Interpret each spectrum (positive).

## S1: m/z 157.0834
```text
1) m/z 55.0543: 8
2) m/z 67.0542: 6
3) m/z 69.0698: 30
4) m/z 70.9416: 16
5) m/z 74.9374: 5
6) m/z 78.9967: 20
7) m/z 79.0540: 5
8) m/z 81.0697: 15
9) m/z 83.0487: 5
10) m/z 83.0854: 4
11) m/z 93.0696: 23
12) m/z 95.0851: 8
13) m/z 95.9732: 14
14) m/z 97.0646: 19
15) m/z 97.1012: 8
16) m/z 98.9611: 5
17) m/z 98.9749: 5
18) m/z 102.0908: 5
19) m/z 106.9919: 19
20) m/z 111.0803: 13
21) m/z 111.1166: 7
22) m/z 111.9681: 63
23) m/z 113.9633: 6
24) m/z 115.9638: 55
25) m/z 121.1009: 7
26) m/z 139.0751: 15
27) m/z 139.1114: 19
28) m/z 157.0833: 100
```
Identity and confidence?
Ion formula probably C6H14NaO3+. This scan alone may not settle the call. Some main peaks are unassigned, so the spectrum may be mixed. Retention time: 99 s.

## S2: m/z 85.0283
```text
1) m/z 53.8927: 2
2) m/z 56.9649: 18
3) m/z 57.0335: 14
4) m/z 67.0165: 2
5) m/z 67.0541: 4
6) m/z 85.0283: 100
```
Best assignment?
The ion is C4H5O2+. This scan alone may not settle the call. Retention time: 100 s.

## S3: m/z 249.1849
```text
1) m/z 81.0334: 1
2) m/z 84.0441: 5
3) m/z 96.0442: 2
4) m/z 98.0598: 2
5) m/z 117.0698: 2
6) m/z 118.0776: 27 <C9H10+•>
7) m/z 126.0552: 13
8) m/z 128.9502: 1
9) m/z 133.0647: 2
10) m/z 133.1009: 1
11) m/z 138.0549: 63
12) m/z 144.0653: 11
13) m/z 150.0673: 2
14) m/z 160.1244: 8
15) m/z 161.0959: 100 <C11H13O+>
16) m/z 162.0984: 7
17) m/z 168.0654: 4
18) m/z 176.1197: 4
19) m/z 186.0759: 2
20) m/z 204.0885: 1
```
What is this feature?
Likely formula C16H24O2 ([M+H]+, ion C16H25O2+). This scan alone may not settle the call. (p = 0.88). Retention time: 101 s.

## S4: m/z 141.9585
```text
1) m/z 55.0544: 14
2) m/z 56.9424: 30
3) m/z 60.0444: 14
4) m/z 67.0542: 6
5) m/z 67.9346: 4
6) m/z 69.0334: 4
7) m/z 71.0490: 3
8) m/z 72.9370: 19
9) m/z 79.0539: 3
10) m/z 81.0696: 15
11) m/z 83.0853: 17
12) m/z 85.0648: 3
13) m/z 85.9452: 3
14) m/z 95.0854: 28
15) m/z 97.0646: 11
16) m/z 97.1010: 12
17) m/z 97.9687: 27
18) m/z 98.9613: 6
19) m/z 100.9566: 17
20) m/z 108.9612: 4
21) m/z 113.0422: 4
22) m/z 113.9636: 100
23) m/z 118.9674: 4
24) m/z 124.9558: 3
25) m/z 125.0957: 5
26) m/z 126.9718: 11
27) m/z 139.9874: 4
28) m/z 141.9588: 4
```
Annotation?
Likely iron adduct ion: FeC3H4NO2+. (p = 0.97). Retention time: 101 s.

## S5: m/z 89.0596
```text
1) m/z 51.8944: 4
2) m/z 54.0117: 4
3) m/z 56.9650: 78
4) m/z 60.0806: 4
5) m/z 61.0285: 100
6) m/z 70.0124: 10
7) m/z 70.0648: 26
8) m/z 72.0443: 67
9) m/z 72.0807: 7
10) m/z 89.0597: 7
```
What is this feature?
Mass differences fit C2H4 to 61.0285. By mass alone: 61.0285 C2H5O2+. Retention time: 102 s.

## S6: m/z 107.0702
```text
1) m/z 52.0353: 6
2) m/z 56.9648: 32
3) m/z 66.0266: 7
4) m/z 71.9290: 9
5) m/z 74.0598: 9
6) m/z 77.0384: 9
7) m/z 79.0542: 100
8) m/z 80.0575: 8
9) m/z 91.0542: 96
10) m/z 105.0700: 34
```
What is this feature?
The ion is C4H11O3+. Some main peaks are unassigned, so the spectrum may be mixed. Retention time: 103 s.

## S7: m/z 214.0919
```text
1) m/z 55.0179: 9 <C3H3O+>
2) m/z 57.0336: 26 <C3H5O+>
3) m/z 69.0333: 24 <C4H5O+>
4) m/z 73.0283: 53 <C3H5O2+>
5) m/z 77.0385: 6
6) m/z 85.0283: 53 <C4H5O2+>
7) m/z 87.0437: 9 <C4H7O2+>
8) m/z 95.0854: 8
9) m/z 97.0283: 32 <C5H5O2+>
10) m/z 103.0384: 7 <C4H7O3+>
11) m/z 109.1005: 8
12) m/z 110.9759: 6
13) m/z 113.9401: 6
14) m/z 115.0388: 77 <C5H7O3+>
15) m/z 116.0701: 12
16) m/z 125.0232: 12 <C6H5O3+>
17) m/z 125.9642: 6
18) m/z 127.9792: 7
19) m/z 129.1387: 13
20) m/z 129.9948: 62
21) m/z 133.0492: 100 <C5H9O4+>
22) m/z 136.9306: 22
23) m/z 141.0004: 24
24) m/z 145.9897: 48
25) m/z 154.9670: 13
26) m/z 173.9847: 26
27) m/z 179.0552: 11 <C6H11O6+>
28) m/z 185.2012: 8
```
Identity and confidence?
Tentatively Gluconic acid, O=C(O)C(O)C(O)C(O)C(O)CO or a related isomer (C6H12O7, [M+NH4]+). (p = 0.56). Retention time: 103 s.
Structure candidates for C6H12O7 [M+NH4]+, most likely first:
- Gluconic acid, O=C(O)C(O)C(O)C(O)C(O)CO: 0.26
- something else: 0.74

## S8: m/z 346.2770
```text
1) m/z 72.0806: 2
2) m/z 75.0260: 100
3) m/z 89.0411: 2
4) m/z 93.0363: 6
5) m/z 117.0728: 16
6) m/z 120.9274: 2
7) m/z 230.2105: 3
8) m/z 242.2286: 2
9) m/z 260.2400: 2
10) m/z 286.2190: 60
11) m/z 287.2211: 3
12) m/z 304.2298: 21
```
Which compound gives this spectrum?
Mass differences fit C3H6 to 304.2298. Candidate ion formulas, none certain: C19H40NO2S+ (score 0.27, explains 85%). Retention time: 103 s.

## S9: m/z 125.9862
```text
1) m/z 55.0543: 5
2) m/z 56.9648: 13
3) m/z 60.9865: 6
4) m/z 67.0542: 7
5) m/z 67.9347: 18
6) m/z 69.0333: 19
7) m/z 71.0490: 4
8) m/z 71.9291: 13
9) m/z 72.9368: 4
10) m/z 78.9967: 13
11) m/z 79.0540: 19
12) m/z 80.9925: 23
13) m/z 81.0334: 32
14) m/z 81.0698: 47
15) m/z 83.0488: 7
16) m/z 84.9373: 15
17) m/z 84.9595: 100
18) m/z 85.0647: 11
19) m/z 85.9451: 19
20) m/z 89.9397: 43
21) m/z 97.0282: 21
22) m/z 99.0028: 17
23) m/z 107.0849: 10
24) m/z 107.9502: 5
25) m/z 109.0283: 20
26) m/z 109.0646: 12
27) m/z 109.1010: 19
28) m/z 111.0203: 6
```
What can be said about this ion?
Unassigned. Retention time: 104 s.

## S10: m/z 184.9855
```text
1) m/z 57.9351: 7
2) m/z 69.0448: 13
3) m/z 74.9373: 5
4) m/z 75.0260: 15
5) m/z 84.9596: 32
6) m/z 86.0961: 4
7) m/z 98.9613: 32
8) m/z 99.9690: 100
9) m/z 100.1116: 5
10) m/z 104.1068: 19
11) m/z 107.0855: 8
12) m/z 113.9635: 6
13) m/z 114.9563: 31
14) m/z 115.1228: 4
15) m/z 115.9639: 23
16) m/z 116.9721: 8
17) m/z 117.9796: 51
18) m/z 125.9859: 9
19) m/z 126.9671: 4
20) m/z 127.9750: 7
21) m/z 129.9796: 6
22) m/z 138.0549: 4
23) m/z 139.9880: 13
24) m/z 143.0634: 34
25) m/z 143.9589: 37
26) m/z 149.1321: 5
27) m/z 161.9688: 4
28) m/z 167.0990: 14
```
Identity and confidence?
Reads as inorganic or metal-containing ion. (p = 0.80). Retention time: 104 s.

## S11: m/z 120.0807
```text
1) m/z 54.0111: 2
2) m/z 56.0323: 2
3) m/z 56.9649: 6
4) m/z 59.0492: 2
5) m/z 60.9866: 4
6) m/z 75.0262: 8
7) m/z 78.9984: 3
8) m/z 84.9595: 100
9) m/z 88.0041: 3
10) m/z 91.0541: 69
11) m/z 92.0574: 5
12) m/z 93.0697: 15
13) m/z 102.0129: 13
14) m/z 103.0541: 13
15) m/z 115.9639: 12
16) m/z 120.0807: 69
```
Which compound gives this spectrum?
The ion is C8H10N+. Retention time: 106 s.

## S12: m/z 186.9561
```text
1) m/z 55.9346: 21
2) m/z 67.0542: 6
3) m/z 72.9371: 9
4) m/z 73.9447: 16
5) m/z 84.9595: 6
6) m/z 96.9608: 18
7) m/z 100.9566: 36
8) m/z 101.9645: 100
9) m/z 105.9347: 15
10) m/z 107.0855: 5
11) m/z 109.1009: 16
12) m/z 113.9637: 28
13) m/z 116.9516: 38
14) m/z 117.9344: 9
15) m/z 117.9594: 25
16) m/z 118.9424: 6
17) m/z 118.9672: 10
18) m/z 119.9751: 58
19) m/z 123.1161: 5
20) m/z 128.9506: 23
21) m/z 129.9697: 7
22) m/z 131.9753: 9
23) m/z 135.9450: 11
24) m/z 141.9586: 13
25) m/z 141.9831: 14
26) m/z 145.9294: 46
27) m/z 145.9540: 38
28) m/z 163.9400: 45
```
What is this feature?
Reads as inorganic or metal-containing ion. (p = 0.80). Retention time: 107 s.

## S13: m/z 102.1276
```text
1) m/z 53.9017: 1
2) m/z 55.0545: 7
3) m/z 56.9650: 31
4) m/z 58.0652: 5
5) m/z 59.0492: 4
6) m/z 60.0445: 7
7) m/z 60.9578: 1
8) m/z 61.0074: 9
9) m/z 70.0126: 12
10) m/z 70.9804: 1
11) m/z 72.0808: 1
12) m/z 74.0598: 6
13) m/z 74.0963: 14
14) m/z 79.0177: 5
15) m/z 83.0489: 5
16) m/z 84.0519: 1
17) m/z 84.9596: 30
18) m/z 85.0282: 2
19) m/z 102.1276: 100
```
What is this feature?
The ion is C6H16N+. Retention time: 109 s.

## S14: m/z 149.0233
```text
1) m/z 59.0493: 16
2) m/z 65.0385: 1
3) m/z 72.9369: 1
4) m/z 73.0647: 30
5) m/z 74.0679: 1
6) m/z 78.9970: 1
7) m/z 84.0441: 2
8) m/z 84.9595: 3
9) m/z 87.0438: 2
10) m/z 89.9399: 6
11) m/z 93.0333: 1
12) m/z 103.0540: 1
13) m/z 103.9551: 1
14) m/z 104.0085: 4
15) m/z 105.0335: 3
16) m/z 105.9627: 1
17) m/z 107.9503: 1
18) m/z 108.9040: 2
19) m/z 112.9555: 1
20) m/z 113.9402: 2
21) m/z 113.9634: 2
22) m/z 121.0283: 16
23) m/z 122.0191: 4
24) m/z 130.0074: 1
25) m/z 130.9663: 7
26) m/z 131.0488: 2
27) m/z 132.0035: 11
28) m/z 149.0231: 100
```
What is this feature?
The ion is C8H5O3+. This scan alone may not settle the call. Retention time: 112 s.

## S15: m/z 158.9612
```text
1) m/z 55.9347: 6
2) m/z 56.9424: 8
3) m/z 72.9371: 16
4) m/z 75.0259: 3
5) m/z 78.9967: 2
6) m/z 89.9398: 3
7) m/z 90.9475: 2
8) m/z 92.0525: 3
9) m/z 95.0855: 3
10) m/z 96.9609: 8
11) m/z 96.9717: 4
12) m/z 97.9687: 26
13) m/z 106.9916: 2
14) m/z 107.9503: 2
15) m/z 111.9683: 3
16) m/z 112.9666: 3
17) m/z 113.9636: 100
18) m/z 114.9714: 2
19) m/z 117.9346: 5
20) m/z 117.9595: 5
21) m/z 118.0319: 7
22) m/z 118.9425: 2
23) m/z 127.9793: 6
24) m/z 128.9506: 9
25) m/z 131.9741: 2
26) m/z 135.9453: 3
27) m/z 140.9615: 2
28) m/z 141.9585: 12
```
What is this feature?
Reads as inorganic or metal-containing ion. (p = 0.80). Retention time: 112 s.

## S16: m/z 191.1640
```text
1) m/z 57.0700: 14 <C4H9+>
2) m/z 59.0493: 100 <C3H7O+>
3) m/z 73.0647: 9 <C4H9O+>
4) m/z 77.9641: 2
5) m/z 92.1164: 2
6) m/z 101.0594: 4 <C5H9O2+>
7) m/z 105.9628: 46
8) m/z 108.9043: 10
9) m/z 108.9615: 3
10) m/z 113.9403: 3
11) m/z 115.9547: 2
12) m/z 125.9638: 5
13) m/z 126.9719: 9
14) m/z 131.9300: 3
15) m/z 131.9510: 3
16) m/z 135.1167: 3
17) m/z 136.9307: 23
18) m/z 137.9641: 3
19) m/z 149.9311: 5
20) m/z 149.9522: 17
21) m/z 150.0385: 2
22) m/z 154.9416: 10
23) m/z 154.9670: 9
24) m/z 158.1909: 2
25) m/z 174.0546: 9
```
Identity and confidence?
Likely formula C10H22O3 ([M+H]+, ion C10H23O3+). Likely class: Organooxygen compounds. (p = 0.80). Retention time: 112 s.
Structure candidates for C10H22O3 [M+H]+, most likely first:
- 1-(1-butoxypropan-2-yloxy)propan-2-ol, CCCCOCC(C)OCC(C)O: 0.18
- 2-(2-butoxypropoxy)propan-1-ol, CCCCOC(C)COC(C)CO: 0.05
- something else: 0.77

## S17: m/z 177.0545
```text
1) m/z 55.9346: 5
2) m/z 59.0492: 2
3) m/z 70.9578: 2
4) m/z 72.9370: 2
5) m/z 75.0258: 2
6) m/z 78.9968: 1
7) m/z 88.9681: 1
8) m/z 89.9397: 3
9) m/z 96.9608: 16
10) m/z 97.9685: 2
11) m/z 106.9919: 1
12) m/z 107.9501: 3
13) m/z 113.9634: 8
14) m/z 114.9714: 5
15) m/z 117.9345: 9
16) m/z 118.0315: 2
17) m/z 121.0282: 1
18) m/z 128.9505: 17
19) m/z 131.0853: 1
20) m/z 135.9452: 7
21) m/z 141.9348: 1
22) m/z 141.9584: 3
23) m/z 149.0231: 100 <C8H5O3+>
24) m/z 150.0266: 6
25) m/z 158.9610: 3
26) m/z 159.0801: 2
27) m/z 159.9454: 3
```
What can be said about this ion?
Ion formula probably C10H9O3+. May be an in-source fragment. (p = 0.78). Retention time: 113 s.

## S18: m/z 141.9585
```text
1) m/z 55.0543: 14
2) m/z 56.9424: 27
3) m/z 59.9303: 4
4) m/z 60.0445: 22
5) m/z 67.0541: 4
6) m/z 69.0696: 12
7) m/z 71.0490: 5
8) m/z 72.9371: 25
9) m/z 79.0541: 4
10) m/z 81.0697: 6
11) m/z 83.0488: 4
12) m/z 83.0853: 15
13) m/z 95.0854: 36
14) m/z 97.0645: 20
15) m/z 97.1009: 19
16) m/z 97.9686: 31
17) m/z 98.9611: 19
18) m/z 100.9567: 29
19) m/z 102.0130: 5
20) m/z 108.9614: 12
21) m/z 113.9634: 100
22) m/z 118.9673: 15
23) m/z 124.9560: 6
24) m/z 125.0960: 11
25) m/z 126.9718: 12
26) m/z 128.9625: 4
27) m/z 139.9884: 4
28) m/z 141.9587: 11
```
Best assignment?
Likely iron adduct ion: FeC3H4NO2+. (p = 0.97). Retention time: 113 s.

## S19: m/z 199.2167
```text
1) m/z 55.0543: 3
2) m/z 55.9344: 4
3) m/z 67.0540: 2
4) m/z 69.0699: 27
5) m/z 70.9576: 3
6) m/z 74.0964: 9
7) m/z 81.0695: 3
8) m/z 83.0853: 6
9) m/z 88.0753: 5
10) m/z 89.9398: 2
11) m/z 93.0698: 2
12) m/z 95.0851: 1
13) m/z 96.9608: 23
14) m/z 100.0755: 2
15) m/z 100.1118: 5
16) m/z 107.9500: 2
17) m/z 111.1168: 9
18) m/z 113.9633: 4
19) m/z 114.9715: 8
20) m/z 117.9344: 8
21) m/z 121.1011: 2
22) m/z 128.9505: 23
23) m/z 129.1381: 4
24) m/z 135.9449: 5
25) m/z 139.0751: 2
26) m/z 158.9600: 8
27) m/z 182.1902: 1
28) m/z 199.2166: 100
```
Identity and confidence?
Likely formula C12H26N2 ([M+H]+, ion C12H27N2+). Retention time: 114 s.

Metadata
Organisms in the study include: Aspergillaceae sp., Meruliaceae sp.
Acquired on: Q Exactive Plus
Sample metadata: method: reverse phase LC-MS/MS, Q Exactive Plus; extract: ethanol swab extract; material: surface swab of wetted wood coupon (microbial growth)
Data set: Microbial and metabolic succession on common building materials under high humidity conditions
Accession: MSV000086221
